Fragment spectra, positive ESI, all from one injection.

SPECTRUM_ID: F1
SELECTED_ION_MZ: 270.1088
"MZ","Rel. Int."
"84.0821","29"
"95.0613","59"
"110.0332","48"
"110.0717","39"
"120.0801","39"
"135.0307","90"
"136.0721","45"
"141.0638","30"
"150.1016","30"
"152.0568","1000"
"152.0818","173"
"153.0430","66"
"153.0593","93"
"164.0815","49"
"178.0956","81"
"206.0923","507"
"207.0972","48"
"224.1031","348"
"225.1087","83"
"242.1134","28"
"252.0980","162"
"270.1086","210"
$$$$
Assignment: Best ion formula, uncertain: C11H16N3O5+. This ion alone may not settle the call. Confidence 0.87. tR 57 s.
Peak assignments: 95.0613: C5H7N2+; 136.0721: C3H10N3O3+; 152.0818: C7H10N3O+; 164.0815: C8H10N3O+; 206.0923: C10H12N3O2+; 224.1031: C10H14N3O3+; 252.0980: C11H14N3O4+; 270.1086: C11H16N3O5+ precursor

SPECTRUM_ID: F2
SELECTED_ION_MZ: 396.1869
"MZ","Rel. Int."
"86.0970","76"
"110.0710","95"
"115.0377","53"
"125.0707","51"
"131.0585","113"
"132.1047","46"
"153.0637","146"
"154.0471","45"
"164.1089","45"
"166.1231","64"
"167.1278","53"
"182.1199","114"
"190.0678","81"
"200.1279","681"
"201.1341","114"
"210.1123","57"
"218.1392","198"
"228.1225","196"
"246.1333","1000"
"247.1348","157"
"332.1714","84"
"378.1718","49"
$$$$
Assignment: Ion C16H30NO10+, likely [M+H]+ of C16H29NO10; structure open. Confidence 0.79. tR 57 s.
Peak assignments: 86.0970: C5H12N+; 166.1231: C10H16NO+; 200.1279: C10H18NO3+; 210.1123: C11H16NO3+; 218.1392: C10H20NO4+; 228.1225: C11H18NO4+; 246.1333: C11H20NO5+; 332.1714: C15H26NO7+

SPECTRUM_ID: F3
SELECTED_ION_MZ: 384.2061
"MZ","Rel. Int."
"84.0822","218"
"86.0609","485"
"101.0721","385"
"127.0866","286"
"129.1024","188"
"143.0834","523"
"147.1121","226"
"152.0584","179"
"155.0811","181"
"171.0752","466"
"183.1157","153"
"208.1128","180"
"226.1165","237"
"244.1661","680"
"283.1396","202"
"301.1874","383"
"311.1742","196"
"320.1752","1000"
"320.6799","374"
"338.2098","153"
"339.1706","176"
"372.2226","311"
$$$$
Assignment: Low-mass fragments fit 147.1121 C6H15N2O2+, 101.0721 C4H9N2O+, 86.0609 C4H8NO+. No confident formula. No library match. tR 60 s.

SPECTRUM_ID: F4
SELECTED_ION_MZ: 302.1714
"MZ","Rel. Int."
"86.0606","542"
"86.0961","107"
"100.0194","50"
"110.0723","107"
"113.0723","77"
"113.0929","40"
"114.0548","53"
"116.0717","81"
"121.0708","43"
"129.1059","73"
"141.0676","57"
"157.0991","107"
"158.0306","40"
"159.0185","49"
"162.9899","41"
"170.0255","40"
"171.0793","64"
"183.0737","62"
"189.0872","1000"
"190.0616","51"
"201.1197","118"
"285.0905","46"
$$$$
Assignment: Ion C13H24N3O5+, likely [M+H]+ of C13H23N3O5; structure open. Likely class: Carboxylic acids and derivatives. Confidence 0.79. tR 62 s.
Peak assignments: 86.0606: C4H8NO+; 86.0961: C5H12N+; 110.0723: C5H8N3+; 114.0548: C5H8NO2+; 116.0717: C5H10NO2+; 189.0872: C7H13N2O4+
Ranked candidates for C13H23N3O5 [M+H]+: CCC(C)C(N)C(=O)N1CC(O)CC1C(=O)NCC(=O)O (in silico) 0.06; CC(C)CC(N)C(=O)NCC(=O)N1CC(O)CC1C(=O)O (in silico) 0.04; something else 0.90

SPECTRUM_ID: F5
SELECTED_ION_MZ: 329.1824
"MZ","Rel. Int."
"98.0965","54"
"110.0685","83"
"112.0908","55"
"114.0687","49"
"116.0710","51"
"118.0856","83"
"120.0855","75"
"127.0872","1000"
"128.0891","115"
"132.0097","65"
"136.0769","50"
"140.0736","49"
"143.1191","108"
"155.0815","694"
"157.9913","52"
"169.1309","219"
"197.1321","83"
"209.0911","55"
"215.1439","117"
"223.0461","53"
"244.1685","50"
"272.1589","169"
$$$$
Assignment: Ion C14H25N4O5+, likely [M+H]+ of C14H24N4O5; structure open. Confidence 0.78. tR 63 s.
Peak assignments: 98.0965: C6H12N+; 116.0710: C5H10NO2+; 127.0872: C6H11N2O+; 136.0769: C8H10NO+; 143.1191: C7H15N2O+; 155.0815: C7H11N2O2+
Ranked candidates for C14H24N4O5 [M+H]+: Asn-Val-Pro, CC(C)C(NC(=O)C(N)CC(N)=O)C(=O)N1CCCC1C(=O)O 0.06; CC(C)C(NC(=O)CNC(=O)C1CCCN1C(=O)CN)C(=O)O (in silico) 0.04; CCCC(NC(=O)CNC(=O)C1CCCN1C(=O)CN)C(=O)O (in silico) 0.03; something else 0.87

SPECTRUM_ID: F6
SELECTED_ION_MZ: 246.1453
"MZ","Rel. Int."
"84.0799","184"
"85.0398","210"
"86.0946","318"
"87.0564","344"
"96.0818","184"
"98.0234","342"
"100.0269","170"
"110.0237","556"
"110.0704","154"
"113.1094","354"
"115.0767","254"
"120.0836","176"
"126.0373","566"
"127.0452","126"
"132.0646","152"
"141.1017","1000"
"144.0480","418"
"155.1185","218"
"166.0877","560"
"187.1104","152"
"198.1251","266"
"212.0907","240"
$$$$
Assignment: Tentatively Asn-Leu, CC(C)CC(NC(=O)C(N)CC(N)=O)C(=O)O or a related isomer (C10H19N3O4, [M+H]+). Likely class: Carboxylic acids and derivatives. This scan alone may not settle the call. Confidence 0.51. tR 67 s.
Peak assignments: 85.0398: C3H5N2O+; 87.0564: C3H7N2O+; 96.0818: C6H10N+; 98.0234: C4H4NO2+; 110.0237: C5H4NO2+; 141.1017: C7H13N2O+; 155.1185: C8H15N2O+; 166.0877: C9H12NO2+; 198.1251: C9H16N3O2+
Ranked candidates for C10H19N3O4 [M+H]+: Asn-Leu, CC(C)CC(NC(=O)C(N)CC(N)=O)C(=O)O 0.51; something else 0.49

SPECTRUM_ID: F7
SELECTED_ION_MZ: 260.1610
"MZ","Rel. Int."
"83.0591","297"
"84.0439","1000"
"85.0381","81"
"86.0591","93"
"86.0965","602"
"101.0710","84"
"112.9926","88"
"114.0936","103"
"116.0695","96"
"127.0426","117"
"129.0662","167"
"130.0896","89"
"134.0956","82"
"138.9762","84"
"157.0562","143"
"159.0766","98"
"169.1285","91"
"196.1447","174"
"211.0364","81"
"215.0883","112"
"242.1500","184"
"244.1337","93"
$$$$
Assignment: Best ion formula, uncertain: C11H22N3O4+. Likely class: Carboxylic acids and derivatives. Confidence 0.88. tR 68 s.
Peak assignments: 84.0439: C4H6NO+; 86.0965: C5H12N+; 101.0710: C4H9N2O+; 127.0426: C9H5N+•; 129.0662: C5H9N2O2+; 159.0766: C6H11N2O3+; 196.1447: C10H18N3O+; 242.1500: C11H20N3O3+

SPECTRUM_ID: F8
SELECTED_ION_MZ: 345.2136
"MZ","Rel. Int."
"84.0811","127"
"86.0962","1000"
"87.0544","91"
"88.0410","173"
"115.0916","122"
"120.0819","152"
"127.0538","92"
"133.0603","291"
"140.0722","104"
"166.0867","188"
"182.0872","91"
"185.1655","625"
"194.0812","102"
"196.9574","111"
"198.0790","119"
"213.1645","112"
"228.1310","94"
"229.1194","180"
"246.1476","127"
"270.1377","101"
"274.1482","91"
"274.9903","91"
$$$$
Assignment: Best ion formula, uncertain: C15H29N4O5+. Confidence 0.55. tR 68 s.
Peak assignments: 84.0811: C5H10N+; 86.0962: C5H12N+; 120.0819: C8H10N+; 127.0538: C10H7+; 133.0603: C4H9N2O3+; 166.0867: C9H12NO2+; 185.1655: C10H21N2O+; 198.0790: C12H10N2O+•; 229.1194: C10H17N2O4+
Ranked candidates for C15H28N4O5 [M+H]+: Val-Ile-Asn, CCC(C)C(NC(=O)C(N)C(C)C)C(=O)NC(CC(N)=O)C(=O)O 0.09; Leu-Asn-Val, CC(C)CC(N)C(=O)NC(CC(N)=O)C(=O)NC(C(=O)O)C(C)C 0.05; Leu-Val-Asn, CC(C)CC(N)C(=O)NC(C(=O)NC(CC(N)=O)C(=O)O)C(C)C 0.04; Ile-Val-Asn, CCC(C)C(N)C(=O)NC(C(=O)NC(CC(N)=O)C(=O)O)C(C)C 0.04; something else 0.78

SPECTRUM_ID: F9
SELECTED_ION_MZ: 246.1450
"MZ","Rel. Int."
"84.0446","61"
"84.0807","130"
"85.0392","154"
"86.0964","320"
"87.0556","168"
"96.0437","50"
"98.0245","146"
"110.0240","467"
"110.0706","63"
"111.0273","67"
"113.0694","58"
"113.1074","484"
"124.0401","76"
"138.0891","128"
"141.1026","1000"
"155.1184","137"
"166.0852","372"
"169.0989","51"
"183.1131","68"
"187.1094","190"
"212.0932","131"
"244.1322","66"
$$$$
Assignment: Tentatively Asn-Leu, CC(C)CC(NC(=O)C(N)CC(N)=O)C(=O)O or a related isomer (C10H19N3O4, [M+H]+). Likely class: Carboxylic acids and derivatives. Confidence 0.63. tR 70 s.
Peak assignments: 84.0446: C4H6NO+; 84.0807: C5H10N+; 85.0392: C3H5N2O+; 86.0964: C5H12N+; 87.0556: C3H7N2O+; 96.0437: C5H6NO+; 98.0245: C4H4NO2+; 110.0240: C5H4NO2+; 110.0706: C5H8N3+; 113.1074: C6H13N2+; 124.0401: C6H6NO2+; 141.1026: C7H13N2O+; 155.1184: C8H15N2O+; 183.1131: C9H15N2O2+
Ranked candidates for C10H19N3O4 [M+H]+: Asn-Leu, CC(C)CC(NC(=O)C(N)CC(N)=O)C(=O)O 0.63; Asparaginyl-Isoleucine, CCC(C)C(NC(=O)C(N)CC(N)=O)C(=O)O 0.04; something else 0.33

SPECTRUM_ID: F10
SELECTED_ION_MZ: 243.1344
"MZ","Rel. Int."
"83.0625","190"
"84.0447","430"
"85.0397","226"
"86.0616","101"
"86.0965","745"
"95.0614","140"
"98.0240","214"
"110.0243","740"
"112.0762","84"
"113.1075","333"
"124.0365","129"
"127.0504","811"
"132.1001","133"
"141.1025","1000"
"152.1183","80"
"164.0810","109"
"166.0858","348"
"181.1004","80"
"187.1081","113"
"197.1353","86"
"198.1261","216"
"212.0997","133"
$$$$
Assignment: Best ion formula, uncertain: C11H19N2O4+. Confidence 0.76. tR 73 s.
Peak assignments: 84.0447: C4H6NO+; 85.0397: C3H5N2O+; 86.0965: C5H12N+; 95.0614: C5H7N2+; 98.0240: C4H4NO2+; 110.0243: C5H4NO2+; 112.0762: C6H10NO+; 113.1075: C6H13N2+; 127.0504: C5H7N2O2+; 141.1025: C7H13N2O+; 166.0858: C9H12NO2+; 187.1081: C8H15N2O3+

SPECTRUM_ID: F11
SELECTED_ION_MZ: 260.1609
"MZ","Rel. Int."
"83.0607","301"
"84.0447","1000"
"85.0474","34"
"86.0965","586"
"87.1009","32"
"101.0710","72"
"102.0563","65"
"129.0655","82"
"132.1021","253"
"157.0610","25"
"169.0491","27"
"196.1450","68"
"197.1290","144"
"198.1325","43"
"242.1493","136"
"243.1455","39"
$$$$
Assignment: Tentatively Gln-Leu, CC(C)CC(NC(=O)C(N)CCC(N)=O)C(=O)O or a related isomer (C11H21N3O4, [M+H]+). Likely class: Carboxylic acids and derivatives. Confidence 0.54. tR 73 s.
Peak assignments: 83.0607: C4H7N2+; 84.0447: C4H6NO+; 86.0965: C5H12N+; 101.0710: C4H9N2O+; 129.0655: C5H9N2O2+; 132.1021: C6H14NO2+; 196.1450: C10H18N3O+; 197.1290: C10H17N2O2+; 242.1493: C11H20N3O3+
Ranked candidates for C11H21N3O4 [M+H]+: Gln-Leu, CC(C)CC(NC(=O)C(N)CCC(N)=O)C(=O)O 0.54; Gln-Ile, CCC(C)C(NC(=O)C(N)CCC(N)=O)C(=O)O 0.05; something else 0.41

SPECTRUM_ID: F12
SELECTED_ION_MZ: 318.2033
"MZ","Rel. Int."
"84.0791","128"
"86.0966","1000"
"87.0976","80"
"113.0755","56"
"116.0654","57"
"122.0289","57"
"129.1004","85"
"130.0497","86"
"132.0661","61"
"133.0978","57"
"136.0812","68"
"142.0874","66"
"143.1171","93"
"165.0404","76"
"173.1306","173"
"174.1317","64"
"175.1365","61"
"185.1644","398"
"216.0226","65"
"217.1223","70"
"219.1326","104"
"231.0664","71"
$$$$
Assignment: Ion C14H28N3O5+, likely [M+H]+ of C14H27N3O5; structure open. Confidence 0.79. tR 75 s.
Peak assignments: 86.0966: C5H12N+; 130.0497: C5H8NO3+; 132.0661: C5H10NO3+; 133.0978: C5H13N2O2+; 142.0874: C7H12NO2+; 185.1644: C10H21N2O+
Ranked candidates for C14H27N3O5 [M+H]+: Val-Leu-Ser, CC(C)CC(NC(=O)C(N)C(C)C)C(=O)NC(CO)C(=O)O 0.14; Leu-Ser-Val, CC(C)CC(N)C(=O)NC(CO)C(=O)NC(C(=O)O)C(C)C 0.12; Leu-Val-Ser, CC(C)CC(N)C(=O)NC(C(=O)NC(CO)C(=O)O)C(C)C 0.11; Ser-Leu-Val, CC(C)CC(NC(=O)C(N)CO)C(=O)NC(C(=O)O)C(C)C 0.09; Val-Ile-Ser, CCC(C)C(NC(=O)C(N)C(C)C)C(=O)NC(CO)C(=O)O 0.08; something else 0.46

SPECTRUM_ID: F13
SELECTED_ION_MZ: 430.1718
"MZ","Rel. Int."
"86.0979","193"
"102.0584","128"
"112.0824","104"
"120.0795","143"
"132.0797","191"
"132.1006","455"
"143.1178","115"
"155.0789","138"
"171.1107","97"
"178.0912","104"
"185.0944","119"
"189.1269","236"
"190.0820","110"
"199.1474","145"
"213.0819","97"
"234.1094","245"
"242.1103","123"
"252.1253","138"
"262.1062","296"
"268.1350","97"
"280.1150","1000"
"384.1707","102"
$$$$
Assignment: The ion is C19H28NO10+. This scan alone may not settle the call. tR 77 s.

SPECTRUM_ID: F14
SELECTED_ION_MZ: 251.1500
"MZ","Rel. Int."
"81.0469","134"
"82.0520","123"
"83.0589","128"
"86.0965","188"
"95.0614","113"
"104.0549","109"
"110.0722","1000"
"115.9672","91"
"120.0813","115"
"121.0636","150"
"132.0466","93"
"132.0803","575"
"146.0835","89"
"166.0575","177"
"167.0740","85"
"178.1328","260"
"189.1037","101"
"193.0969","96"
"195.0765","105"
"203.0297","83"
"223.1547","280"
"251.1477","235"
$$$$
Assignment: Ion C12H19N4O2+, likely [M+H]+ of C12H18N4O2; structure open. Likely class: Carboxylic acids and derivatives. Confidence 0.76. tR 79 s.
Peak assignments: 86.0965: C5H12N+; 95.0614: C5H7N2+; 110.0722: C5H8N3+; 120.0813: C8H10N+; 121.0636: C6H7N3+•; 132.0803: C9H10N+; 189.1037: C11H13N2O+; 193.0969: C10H13N2O2+; 223.1547: C11H19N4O+
Ranked candidates for C12H18N4O2 [M+H]+: Cyclo(histidyl-leucyl), CC(C)CC1NC(=O)C(Cc2cnc[nH]2)NC1=O 0.22; CCC(C)C1NC(=O)C(Cc2cnc[nH]2)NC1=O (in silico) 0.04; something else 0.74

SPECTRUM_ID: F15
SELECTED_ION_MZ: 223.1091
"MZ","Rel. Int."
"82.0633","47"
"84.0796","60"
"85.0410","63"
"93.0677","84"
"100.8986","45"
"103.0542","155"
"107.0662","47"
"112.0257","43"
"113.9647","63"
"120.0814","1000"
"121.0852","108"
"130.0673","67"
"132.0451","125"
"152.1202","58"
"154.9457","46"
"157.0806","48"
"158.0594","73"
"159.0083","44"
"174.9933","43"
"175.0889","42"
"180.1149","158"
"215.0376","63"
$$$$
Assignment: Best ion formula, uncertain: C11H15N2O3+. Likely class: Carboxylic acids and derivatives. Confidence 0.57. tR 80 s.
Peak assignments: 103.0542: C8H7+; 120.0814: C8H10N+; 132.0451: C8H6NO+; 158.0594: C10H8NO+

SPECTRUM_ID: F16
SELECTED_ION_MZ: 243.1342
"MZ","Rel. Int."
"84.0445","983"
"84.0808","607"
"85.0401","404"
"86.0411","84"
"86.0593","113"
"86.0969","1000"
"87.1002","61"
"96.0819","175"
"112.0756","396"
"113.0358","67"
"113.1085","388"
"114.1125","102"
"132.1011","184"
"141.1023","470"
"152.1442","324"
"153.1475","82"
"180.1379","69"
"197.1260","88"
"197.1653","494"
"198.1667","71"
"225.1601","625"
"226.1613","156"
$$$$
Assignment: Ion C11H19N2O4+, likely [M+H]+ of C11H18N2O4; structure open. Likely class: Carboxylic acids and derivatives. Confidence 0.88. tR 83 s.
Peak assignments: 84.0445: C4H6NO+; 84.0808: C5H10N+; 85.0401: C3H5N2O+; 86.0593: C4H8NO+; 86.0969: C5H12N+; 96.0819: C6H10N+; 112.0756: C6H10NO+; 113.0358: C4H5N2O2+; 113.1085: C6H13N2+; 141.1023: C7H13N2O+; 152.1442: C10H18N+

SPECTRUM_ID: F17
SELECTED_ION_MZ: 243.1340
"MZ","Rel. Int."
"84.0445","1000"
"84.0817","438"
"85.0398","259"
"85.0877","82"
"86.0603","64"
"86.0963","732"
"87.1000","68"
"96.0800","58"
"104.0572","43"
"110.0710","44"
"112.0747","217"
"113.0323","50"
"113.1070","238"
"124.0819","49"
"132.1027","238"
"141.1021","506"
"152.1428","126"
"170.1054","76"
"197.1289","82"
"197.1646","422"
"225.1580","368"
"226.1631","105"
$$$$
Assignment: Ion C11H19N2O4+, likely [M+H]+ of C11H18N2O4; structure open. Confidence 0.88. tR 84 s.
Peak assignments: 84.0445: C4H6NO+; 84.0817: C5H10N+; 85.0398: C3H5N2O+; 86.0603: C4H8NO+; 86.0963: C5H12N+; 96.0800: C6H10N+; 113.1070: C6H13N2+; 132.1027: C6H14NO2+; 141.1021: C7H13N2O+; 152.1428: C10H18N+; 197.1289: C10H17N2O2+

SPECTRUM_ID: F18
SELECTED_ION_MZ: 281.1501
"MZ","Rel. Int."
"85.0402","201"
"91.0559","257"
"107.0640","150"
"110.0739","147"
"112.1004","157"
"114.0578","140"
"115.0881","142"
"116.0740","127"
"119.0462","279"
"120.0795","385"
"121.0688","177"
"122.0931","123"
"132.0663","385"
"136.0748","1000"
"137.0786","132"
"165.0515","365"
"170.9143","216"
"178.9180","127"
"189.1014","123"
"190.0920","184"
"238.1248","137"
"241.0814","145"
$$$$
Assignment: The ion is C14H21N2O4+. This scan alone may not settle the call. Much of the strong signal is not assigned to this ion. tR 84 s.

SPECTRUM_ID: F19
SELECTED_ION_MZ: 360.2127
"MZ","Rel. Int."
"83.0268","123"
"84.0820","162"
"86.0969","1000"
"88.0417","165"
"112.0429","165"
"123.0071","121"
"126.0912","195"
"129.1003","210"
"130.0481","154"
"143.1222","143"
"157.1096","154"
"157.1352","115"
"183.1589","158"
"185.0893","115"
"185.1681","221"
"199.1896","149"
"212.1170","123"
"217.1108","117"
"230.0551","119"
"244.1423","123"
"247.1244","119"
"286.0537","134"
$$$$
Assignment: The ion is C16H30N3O6+. This scan alone may not settle the call. tR 91 s.

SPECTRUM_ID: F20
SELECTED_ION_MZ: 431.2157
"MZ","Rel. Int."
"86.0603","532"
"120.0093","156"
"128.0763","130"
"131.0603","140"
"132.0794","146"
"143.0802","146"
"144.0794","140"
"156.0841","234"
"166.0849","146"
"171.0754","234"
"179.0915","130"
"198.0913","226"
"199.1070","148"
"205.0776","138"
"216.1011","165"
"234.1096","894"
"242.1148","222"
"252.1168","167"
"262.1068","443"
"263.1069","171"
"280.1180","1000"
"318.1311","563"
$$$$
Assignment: Low-mass fragments fit 131.0603 C8H7N2+, 86.0603 C4H8NO+. No confident formula. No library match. tR 93 s.

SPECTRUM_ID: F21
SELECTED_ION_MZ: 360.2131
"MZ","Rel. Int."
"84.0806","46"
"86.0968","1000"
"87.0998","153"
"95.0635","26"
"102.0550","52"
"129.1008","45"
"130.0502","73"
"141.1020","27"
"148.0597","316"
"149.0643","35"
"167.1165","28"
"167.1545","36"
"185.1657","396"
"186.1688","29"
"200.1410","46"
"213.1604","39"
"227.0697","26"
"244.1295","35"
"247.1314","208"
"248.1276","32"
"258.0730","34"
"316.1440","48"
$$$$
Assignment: Tentatively Ile-Val-Glu, CCC(C)C(N)C(=O)NC(C(=O)NC(CCC(=O)O)C(=O)O)C(C)C or a related isomer (C16H29N3O6, [M+H]+). Confidence 0.51. tR 95 s.
Peak assignments: 84.0806: C5H10N+; 86.0968: C5H12N+; 102.0550: C4H8NO2+; 130.0502: C5H8NO3+; 185.1657: C10H21N2O+; 247.1314: C13H17N3O2+•
Ranked candidates for C16H29N3O6 [M+H]+: Leu-Val-Glu, CC(C)CC(N)C(=O)NC(C(=O)NC(CCC(=O)O)C(=O)O)C(C)C 0.18; Ile-Val-Glu, CCC(C)C(N)C(=O)NC(C(=O)NC(CCC(=O)O)C(=O)O)C(C)C 0.09; Val-Leu-Glu, CC(C)CC(NC(=O)C(N)C(C)C)C(=O)NC(CCC(=O)O)C(=O)O 0.04; something else 0.69

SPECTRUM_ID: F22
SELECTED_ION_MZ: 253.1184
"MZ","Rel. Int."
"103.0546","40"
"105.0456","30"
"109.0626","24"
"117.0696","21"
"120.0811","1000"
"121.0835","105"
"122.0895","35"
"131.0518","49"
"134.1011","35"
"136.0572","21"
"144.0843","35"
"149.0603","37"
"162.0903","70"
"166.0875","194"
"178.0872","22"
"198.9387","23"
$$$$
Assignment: Tentatively Ser-phe, NC(CO)C(=O)NC(Cc1ccccc1)C(=O)O or a related isomer (C12H16N2O4, [M+H]+). Likely class: Carboxylic acids and derivatives. Confidence 0.65. tR 102 s.
Peak assignments: 120.0811: C8H10N+; 166.0875: C9H12NO2+
Ranked candidates for C12H16N2O4 [M+H]+: Ser-phe, NC(CO)C(=O)NC(Cc1ccccc1)C(=O)O 0.65; something else 0.35

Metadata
Organism: Bacteroides fragilis
MS platform: maXis
Preparation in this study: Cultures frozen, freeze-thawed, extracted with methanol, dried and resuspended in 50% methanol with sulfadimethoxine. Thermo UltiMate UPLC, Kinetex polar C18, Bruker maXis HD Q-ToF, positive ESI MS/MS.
Time: 72 h anaerobic incubation
Strain: Bacteroides fragilis CL07T00C01
Extract: methanol
Method: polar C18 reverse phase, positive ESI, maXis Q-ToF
Material: bacterial culture
Medium: fecal culture medium with bile salts
Dataset: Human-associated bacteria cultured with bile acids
